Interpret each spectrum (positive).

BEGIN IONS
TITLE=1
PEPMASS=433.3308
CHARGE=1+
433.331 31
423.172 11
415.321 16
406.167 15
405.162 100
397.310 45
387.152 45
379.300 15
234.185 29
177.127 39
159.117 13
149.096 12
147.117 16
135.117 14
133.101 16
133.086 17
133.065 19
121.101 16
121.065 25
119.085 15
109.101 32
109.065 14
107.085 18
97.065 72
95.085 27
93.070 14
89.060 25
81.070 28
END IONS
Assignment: The ion is C27H45O4+. Class: Steroids and steroid derivatives. Elutes at 5.4 min.
Fragment ions: 81.070 C6H9+; 93.070 C7H9+; 95.085 C7H11+; 97.065 C6H9O+; 107.085 C8H11+; 109.065 C7H9O+; 109.101 C8H13+; 119.085 C9H11+; 121.065 C8H9O+; 121.101 C9H13+; 133.065 C9H9O+; 135.117 C10H15+; 147.117 C11H15+; 149.096 C10H13O+; 159.117 C12H15+; 177.127 C12H17O+; 379.300 C27H39O+; 397.310 C27H41O2+; 415.321 C27H43O3+; 433.331 C27H45O4+ (precursor)

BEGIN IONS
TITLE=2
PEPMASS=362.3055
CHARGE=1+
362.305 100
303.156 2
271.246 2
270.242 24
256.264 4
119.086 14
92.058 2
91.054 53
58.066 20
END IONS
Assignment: [M]+ of C23H40NO2; a weak lead is C[N+](C)(CCCCCCCCCCCCCC(=O)O)Cc1ccccc1 or something close to it. Elutes at 5.4 min.
Fragment ions: 58.066 C3H8N+; 91.054 C7H7+; 119.086 C9H11+; 256.264 C16H34NO+; 270.242 C16H32NO2+; 362.305 C23H40NO2+ (precursor)
Candidates for C23H40NO2 [M]+, with the chance of each: C[N+](C)(CCCCCCCCCCCCCC(=O)O)Cc1ccccc1: 0.67; none of these: 0.33

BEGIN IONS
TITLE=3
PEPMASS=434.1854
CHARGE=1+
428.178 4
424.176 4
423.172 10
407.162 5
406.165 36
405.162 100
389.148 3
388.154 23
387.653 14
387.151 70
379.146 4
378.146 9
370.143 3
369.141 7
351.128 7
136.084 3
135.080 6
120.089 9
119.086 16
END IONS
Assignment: Low-mass fragments fit 135.080 C9H11O+, 119.086 C9H11+. No formula scored well. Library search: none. Elutes at 5.5 min.

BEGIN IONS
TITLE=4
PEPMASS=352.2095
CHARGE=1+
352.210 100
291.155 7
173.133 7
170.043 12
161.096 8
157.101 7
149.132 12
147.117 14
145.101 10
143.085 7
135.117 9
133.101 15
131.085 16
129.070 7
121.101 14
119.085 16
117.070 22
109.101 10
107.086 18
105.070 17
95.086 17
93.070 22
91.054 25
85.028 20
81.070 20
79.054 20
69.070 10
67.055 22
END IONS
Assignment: Low-mass fragments fit 173.133 C13H17+, 157.101 C12H13+, 149.132 C11H17+, 147.117 C11H15+, 145.101 C11H13+, 143.085 C11H11+, 135.117 C10H15+, 131.085 C10H11+, 129.070 C10H9+, 121.101 C9H13+, 119.085 C9H11+, 117.070 C9H9+, 109.101 C8H13+, 107.086 C8H11+, 105.070 C8H9+, 95.086 C7H11+, 93.070 C7H9+, 91.054 C7H7+, 85.028 C4H5O2+, 81.070 C6H9+, 79.054 C6H7+, 69.070 C5H9+, 67.055 C5H7+. Often a marker: 91.054 (benzyl or tropylium); isomers are possible. Candidate ion formulas, none certain: C17H29F3NO3+ (100% of fragment height); C17H31NNaO5+ (100% of fragment height). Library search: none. Elutes at 5.5 min.

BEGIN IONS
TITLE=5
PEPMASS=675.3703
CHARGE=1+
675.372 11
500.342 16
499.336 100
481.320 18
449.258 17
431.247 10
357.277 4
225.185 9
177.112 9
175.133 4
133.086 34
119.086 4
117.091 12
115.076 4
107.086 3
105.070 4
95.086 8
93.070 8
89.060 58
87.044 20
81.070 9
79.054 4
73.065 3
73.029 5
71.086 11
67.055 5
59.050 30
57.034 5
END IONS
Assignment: Tentative composition C35H56NaO11+. Elutes at 5.6 min.
Fragment ions: 57.034 C3H5O+; 59.050 C3H7O+; 67.055 C5H7+; 71.086 C5H11+; 73.029 C3H5O2+; 81.070 C6H9+; 87.044 C4H7O2+; 89.060 C4H9O2+; 93.070 C7H9+; 95.086 C7H11+; 105.070 C8H9+; 117.091 C6H13O2+; 175.133 C9H19O3+; 177.112 C8H17O4+; 225.185 C14H25O2+; 431.247 C18H39O11+; 675.372 C35H56NaO11+ (precursor)

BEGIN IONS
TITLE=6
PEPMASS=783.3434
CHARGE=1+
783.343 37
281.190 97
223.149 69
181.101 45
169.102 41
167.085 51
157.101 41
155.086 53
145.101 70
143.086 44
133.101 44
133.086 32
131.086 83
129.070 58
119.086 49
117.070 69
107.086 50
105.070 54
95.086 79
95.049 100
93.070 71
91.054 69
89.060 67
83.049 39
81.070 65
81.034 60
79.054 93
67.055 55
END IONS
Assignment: Low-mass fragments fit 169.102 C13H13+, 157.101 C12H13+, 155.086 C12H11+, 145.101 C11H13+, 143.086 C11H11+, 131.086 C10H11+, 129.070 C10H9+, 119.086 C9H11+, 117.070 C9H9+, 107.086 C8H11+, 105.070 C8H9+, 95.086 C7H11+, 95.049 C6H7O+, 93.070 C7H9+, 91.054 C7H7+, 89.060 C4H9O2+, 83.049 C5H7O+, 81.070 C6H9+, 81.034 C5H5O+, 79.054 C6H7+, 67.055 C5H7+. Often a marker: 91.054 (benzyl or tropylium), 89.060 (polyethylene glycol unit); isomers are possible. No formula scored well. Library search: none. Elutes at 5.7 min.

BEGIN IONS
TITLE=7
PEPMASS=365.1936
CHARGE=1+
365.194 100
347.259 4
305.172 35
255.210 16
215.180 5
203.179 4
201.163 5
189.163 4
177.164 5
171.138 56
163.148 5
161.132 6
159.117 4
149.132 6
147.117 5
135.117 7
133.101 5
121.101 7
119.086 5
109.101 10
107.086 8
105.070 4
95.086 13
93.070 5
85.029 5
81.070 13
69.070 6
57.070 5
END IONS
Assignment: C18H30NaO6+; most likely C18H30O6 as [M+Na]+. No structure assigned. This scan alone may not settle the call. Elutes at 5.7 min.
Fragment ions: 57.070 C4H9+; 69.070 C5H9+; 81.070 C6H9+; 85.029 C4H5O2+; 93.070 C7H9+; 95.086 C7H11+; 105.070 C8H9+; 107.086 C8H11+; 109.101 C8H13+; 119.086 C9H11+; 121.101 C9H13+; 135.117 C10H15+; 147.117 C11H15+; 149.132 C11H17+; 159.117 C12H15+; 161.132 C12H17+; 163.148 C12H19+; 171.138 C10H19O2+; 177.164 C13H21+; 189.163 C14H21+; 201.163 C15H21+; 203.179 C15H23+; 215.180 C16H23+; 305.172 C16H26NaO4+; 365.194 C18H30NaO6+ (precursor)

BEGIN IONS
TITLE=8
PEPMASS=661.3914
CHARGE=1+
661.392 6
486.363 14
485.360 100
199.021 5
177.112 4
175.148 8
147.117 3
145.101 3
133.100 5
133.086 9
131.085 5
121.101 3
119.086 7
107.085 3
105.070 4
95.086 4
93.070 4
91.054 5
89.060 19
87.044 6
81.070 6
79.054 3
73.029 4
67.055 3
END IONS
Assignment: C35H58NaO10+; most likely C35H58O10 as [M+Na]+. No structure assigned. Elutes at 5.8 min.
Fragment ions: 81.070 C6H9+; 87.044 C4H7O2+; 91.054 C7H7+; 93.070 C7H9+; 95.086 C7H11+; 105.070 C8H9+; 119.086 C9H11+; 131.085 C10H11+; 175.148 C13H19+; 199.021 C6H8NaO6+; 485.360 C29H50NaO4+; 661.392 C35H58NaO10+ (precursor)

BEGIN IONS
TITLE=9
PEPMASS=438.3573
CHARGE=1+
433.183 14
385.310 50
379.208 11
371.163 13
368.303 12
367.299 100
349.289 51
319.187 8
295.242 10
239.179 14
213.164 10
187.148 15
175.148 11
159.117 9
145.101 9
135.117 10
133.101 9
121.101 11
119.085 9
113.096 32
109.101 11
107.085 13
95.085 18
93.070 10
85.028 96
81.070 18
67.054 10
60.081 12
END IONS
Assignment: [M+NH4]+ of C26H44O4; a weak lead is CCC(=O)CCC(C)C1CCC2C3C(O)CC4CC(O)CCC4(C)C3CC(O)C12C or something close to it. Class: Steroids and steroid derivatives. Elutes at 5.8 min.
Fragment ions: 67.054 C5H7+; 81.070 C6H9+; 85.028 C4H5O2+; 93.070 C7H9+; 95.085 C7H11+; 107.085 C8H11+; 109.101 C8H13+; 113.096 C7H13O+; 119.085 C9H11+; 121.101 C9H13+; 135.117 C10H15+; 145.101 C11H13+; 159.117 C12H15+; 175.148 C13H19+; 187.148 C14H19+; 213.164 C16H21+; 239.179 C18H23+; 349.289 C26H37+; 367.299 C26H39O+; 385.310 C26H41O2+
Candidates for C26H44O4 [M+NH4]+, with the chance of each: CCC(=O)CCC(C)C1CCC2C3C(O)CC4CC(O)CCC4(C)C3CC(O)C12C: 0.40; CC(C=O)CC(C)C1CCC2C3C(O)C(C)C4CC(O)CCC4(C)C3CC(O)C12C: 0.07; CC(=O)CCC(C)C1CCC2C3C(O)CC4(C)CC(O)CCC4(C)C3CC(O)C12C: 0.04; CCC(=O)CCC(C)C1CCC2C3CC(O)C4CC(O)CCC4(C)C3CC(O)C12C: 0.04; none of these: 0.45

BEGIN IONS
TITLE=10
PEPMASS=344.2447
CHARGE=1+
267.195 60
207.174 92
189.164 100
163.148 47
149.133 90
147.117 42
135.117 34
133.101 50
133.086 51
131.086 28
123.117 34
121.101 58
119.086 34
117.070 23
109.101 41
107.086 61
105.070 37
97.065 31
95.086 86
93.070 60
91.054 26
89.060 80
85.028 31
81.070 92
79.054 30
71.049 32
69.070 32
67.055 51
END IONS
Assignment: C18H34NO5+; most likely C18H30O5 as [M+NH4]+. No structure assigned. Elutes at 5.8 min.
Fragment ions: 67.055 C5H7+; 69.070 C5H9+; 71.049 C4H7O+; 79.054 C6H7+; 81.070 C6H9+; 85.028 C4H5O2+; 91.054 C7H7+; 93.070 C7H9+; 95.086 C7H11+; 97.065 C6H9O+; 105.070 C8H9+; 107.086 C8H11+; 109.101 C8H13+; 117.070 C9H9+; 119.086 C9H11+; 121.101 C9H13+; 123.117 C9H15+; 131.086 C10H11+; 135.117 C10H15+; 147.117 C11H15+; 149.133 C11H17+; 163.148 C12H19+; 189.164 C14H21+; 207.174 C14H23O+; 267.195 C16H27O3+

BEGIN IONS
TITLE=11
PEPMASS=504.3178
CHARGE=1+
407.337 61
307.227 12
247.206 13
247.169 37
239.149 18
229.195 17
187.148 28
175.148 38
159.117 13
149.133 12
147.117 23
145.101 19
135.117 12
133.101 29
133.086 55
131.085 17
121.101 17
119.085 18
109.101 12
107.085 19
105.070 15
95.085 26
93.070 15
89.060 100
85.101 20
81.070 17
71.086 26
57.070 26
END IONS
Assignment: Tentative composition C22H50NO9S+. This scan alone may not settle the call. Elutes at 6.0 min.
Fragment ions: 57.070 C4H9+; 71.086 C5H11+; 81.070 C6H9+; 85.101 C6H13+; 89.060 C4H9O2+; 93.070 C7H9+; 95.085 C7H11+; 105.070 C8H9+; 107.085 C8H11+; 109.101 C8H13+; 119.085 C9H11+; 121.101 C9H13+; 131.085 C10H11+; 135.117 C10H15+; 145.101 C11H13+; 147.117 C11H15+; 149.133 C11H17+; 159.117 C12H15+; 175.148 C13H19+; 187.148 C14H19+; 229.195 C17H25+; 239.149 C10H23O6+; 247.169 C16H23O2+; 247.206 C17H27O+; 307.227 C19H31O3+; 407.337 C22H47O6+
Candidates for C22H46O9S [M+NH4]+, with the chance of each: C12-alkyl-5-ethoxy-sulfate, CCCCCCCCCCCCOCCOCCOCCOCCOCCOS(=O)(=O)O: 0.22; none of these: 0.78

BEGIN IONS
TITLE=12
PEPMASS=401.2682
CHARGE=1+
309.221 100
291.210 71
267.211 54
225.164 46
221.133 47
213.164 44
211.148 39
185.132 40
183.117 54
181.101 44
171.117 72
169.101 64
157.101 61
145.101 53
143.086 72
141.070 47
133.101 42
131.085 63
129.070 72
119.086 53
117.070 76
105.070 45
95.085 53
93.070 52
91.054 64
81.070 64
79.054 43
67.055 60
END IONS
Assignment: A weak lead: MG 22:6;O, C25H38O5, [M+H-H2O]+. Elutes at 6.0 min.
Fragment ions: 67.055 C5H7+; 79.054 C6H7+; 81.070 C6H9+; 91.054 C7H7+; 93.070 C7H9+; 95.085 C7H11+; 105.070 C8H9+; 117.070 C9H9+; 119.086 C9H11+; 129.070 C10H9+; 131.085 C10H11+; 141.070 C11H9+; 143.086 C11H11+; 145.101 C11H13+; 157.101 C12H13+; 169.101 C13H13+; 171.117 C13H15+; 181.101 C14H13+; 183.117 C14H15+; 185.132 C14H17+; 211.148 C16H19+; 213.164 C16H21+; 225.164 C17H21+; 267.211 C20H27+; 291.210 C22H27+; 309.221 C22H29O+

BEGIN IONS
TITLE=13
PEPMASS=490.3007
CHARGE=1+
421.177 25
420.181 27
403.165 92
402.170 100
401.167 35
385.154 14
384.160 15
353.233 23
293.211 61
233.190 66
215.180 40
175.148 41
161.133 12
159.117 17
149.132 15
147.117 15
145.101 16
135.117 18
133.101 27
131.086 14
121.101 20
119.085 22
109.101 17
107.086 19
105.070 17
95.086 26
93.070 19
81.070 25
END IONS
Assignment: C24H44NO9+; most likely C24H40O9 as [M+NH4]+. No structure assigned. Elutes at 6.0 min.
Fragment ions: 81.070 C6H9+; 93.070 C7H9+; 95.086 C7H11+; 105.070 C8H9+; 107.086 C8H11+; 109.101 C8H13+; 119.085 C9H11+; 121.101 C9H13+; 131.086 C10H11+; 135.117 C10H15+; 145.101 C11H13+; 147.117 C11H15+; 149.132 C11H17+; 159.117 C12H15+; 161.133 C12H17+; 175.148 C13H19+; 215.180 C16H23+; 233.190 C16H25O+; 293.211 C18H29O3+; 353.233 C20H33O5+

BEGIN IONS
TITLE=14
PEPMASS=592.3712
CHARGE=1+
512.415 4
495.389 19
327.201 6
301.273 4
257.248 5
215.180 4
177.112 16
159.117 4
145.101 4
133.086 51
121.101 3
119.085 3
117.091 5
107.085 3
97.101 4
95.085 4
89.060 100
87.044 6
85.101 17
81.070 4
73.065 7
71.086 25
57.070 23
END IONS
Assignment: [M+NH4]+ of C26H54O11S; a weak lead is CCCCCCCCCCCCOCCOCCOCCOCCOCCOCCOCCOS(=O)(=O)O or something close to it. Class: Organic sulfuric acids and derivatives. Elutes at 6.0 min.
Fragment ions: 57.070 C4H9+; 71.086 C5H11+; 73.065 C4H9O+; 85.101 C6H13+; 87.044 C4H7O2+; 89.060 C4H9O2+; 117.091 C6H13O2+; 159.117 C12H15+; 177.112 C8H17O4+; 215.180 C16H23+; 257.248 C16H33O2+; 301.273 C18H37O3+; 327.201 C14H31O8+; 495.389 C26H55O8+
Candidates for C26H54O11S [M+NH4]+, with the chance of each: CCCCCCCCCCCCOCCOCCOCCOCCOCCOCCOCCOS(=O)(=O)O: 0.53; none of these: 0.47

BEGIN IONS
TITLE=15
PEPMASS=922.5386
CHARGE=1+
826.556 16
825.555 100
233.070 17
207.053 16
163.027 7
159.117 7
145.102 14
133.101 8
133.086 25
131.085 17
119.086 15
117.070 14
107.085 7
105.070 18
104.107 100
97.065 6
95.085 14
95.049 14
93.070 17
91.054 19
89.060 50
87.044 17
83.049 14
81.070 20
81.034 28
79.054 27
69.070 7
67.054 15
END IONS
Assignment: Tentative composition C40H85NNaO18S+. This ion alone may not settle the call. Elutes at 6.2 min.
Fragment ions: 67.054 C5H7+; 69.070 C5H9+; 79.054 C6H7+; 81.034 C5H5O+; 81.070 C6H9+; 83.049 C5H7O+; 87.044 C4H7O2+; 89.060 C4H9O2+; 91.054 C7H7+; 93.070 C7H9+; 95.049 C6H7O+; 95.085 C7H11+; 97.065 C6H9O+; 104.107 C5H14NO+; 105.070 C8H9+; 107.085 C8H11+; 117.070 C9H9+; 119.086 C9H11+; 131.085 C10H11+; 145.102 C11H13+; 159.117 C12H15+; 207.053 C10H9NO4+•; 825.555 C40H82NaO15+

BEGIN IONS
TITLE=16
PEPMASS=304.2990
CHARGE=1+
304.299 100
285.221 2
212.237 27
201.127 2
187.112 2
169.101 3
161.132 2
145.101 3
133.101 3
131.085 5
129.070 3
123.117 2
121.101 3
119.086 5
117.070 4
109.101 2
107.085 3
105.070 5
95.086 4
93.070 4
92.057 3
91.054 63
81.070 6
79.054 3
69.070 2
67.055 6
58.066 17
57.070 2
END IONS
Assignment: Candidate ion formulas, none certain: C21H38N+ (93% of fragment height). Under C21H38N+: assigned ions: 212.237 C14H30N+, 145.101 C11H13+, 131.085 C10H11+, 121.101 C9H13+, 119.086 C9H11+, 117.070 C9H9+, 107.085 C8H11+, 105.070 C8H9+, 95.086 C7H11+, 93.070 C7H9+, 91.054 C7H7+, 81.070 C6H9+, 79.054 C6H7+, 67.055 C5H7+, 58.066 C3H8N+. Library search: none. Elutes at 6.4 min.

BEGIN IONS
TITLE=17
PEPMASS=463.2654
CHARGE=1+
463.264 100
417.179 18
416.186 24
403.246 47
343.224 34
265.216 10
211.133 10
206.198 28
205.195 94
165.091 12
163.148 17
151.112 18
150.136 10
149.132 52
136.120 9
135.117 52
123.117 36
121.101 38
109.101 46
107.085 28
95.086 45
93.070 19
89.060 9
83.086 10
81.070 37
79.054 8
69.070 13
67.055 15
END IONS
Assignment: Mass differences fit C2H4O2 to 403.246. Low-mass fragments fit 163.148 C12H19+, 151.112 C10H15O+, 149.132 C11H17+, 135.117 C10H15+, 123.117 C9H15+, 121.101 C9H13+, 109.101 C8H13+, 107.085 C8H11+, 95.086 C7H11+, 93.070 C7H9+, 89.060 C4H9O2+, 83.086 C6H11+, 81.070 C6H9+, 79.054 C6H7+, 69.070 C5H9+, 67.055 C5H7+. No formula scored well. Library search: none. Elutes at 6.4 min.

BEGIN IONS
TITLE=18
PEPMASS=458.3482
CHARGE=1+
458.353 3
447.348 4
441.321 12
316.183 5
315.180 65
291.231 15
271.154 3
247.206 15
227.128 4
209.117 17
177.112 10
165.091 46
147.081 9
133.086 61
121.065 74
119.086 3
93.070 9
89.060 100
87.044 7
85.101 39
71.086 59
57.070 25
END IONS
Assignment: [M+NH4]+ of C25H44O6; a weak lead is CCCCCCCCCc1ccc(OCCOCCOCCOCCOCCO)cc1 or something close to it. Class: Benzene and substituted derivatives. Elutes at 6.8 min.
Fragment ions: 57.070 C4H9+; 71.086 C5H11+; 85.101 C6H13+; 87.044 C4H7O2+; 93.070 C7H9+; 121.065 C8H9O+; 147.081 C10H11O+; 165.091 C10H13O2+; 209.117 C12H17O3+; 227.128 C12H19O4+; 247.206 C17H27O+; 315.180 C16H27O6+; 441.321 C25H45O6+
Candidates for C25H44O6 [M+NH4]+, with the chance of each: CCCCCCC(C)(C)c1ccc(OCCOCCOCCOCCOCCO)cc1: 0.28; CCCCCCCCCc1ccc(OCCOCCOCCOCCOCCO)cc1: 0.14; none of these: 0.58

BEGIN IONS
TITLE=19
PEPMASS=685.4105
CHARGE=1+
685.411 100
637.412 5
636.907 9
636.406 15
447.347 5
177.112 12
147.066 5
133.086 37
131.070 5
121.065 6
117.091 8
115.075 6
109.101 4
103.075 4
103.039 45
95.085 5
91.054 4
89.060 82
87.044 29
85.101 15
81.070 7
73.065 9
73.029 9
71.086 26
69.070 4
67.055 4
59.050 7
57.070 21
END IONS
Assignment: Low-mass fragments fit 131.070 C6H11O3+, 121.065 C8H9O+, 117.091 C6H13O2+, 115.075 C6H11O2+, 103.039 C4H7O3+, 95.085 C7H11+, 91.054 C7H7+, 89.060 C4H9O2+, 87.044 C4H7O2+, 85.101 C6H13+, 81.070 C6H9+, 73.065 C4H9O+, 73.029 C3H5O2+, 71.086 C5H11+, 67.055 C5H7+, 59.050 C3H7O+, 57.070 C4H9+. Often a marker: 89.060 (polyethylene glycol unit); isomers are possible. No formula scored well. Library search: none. Elutes at 6.9 min.

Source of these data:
Source: Homo sapiens
MS platform: Q Exactive
Study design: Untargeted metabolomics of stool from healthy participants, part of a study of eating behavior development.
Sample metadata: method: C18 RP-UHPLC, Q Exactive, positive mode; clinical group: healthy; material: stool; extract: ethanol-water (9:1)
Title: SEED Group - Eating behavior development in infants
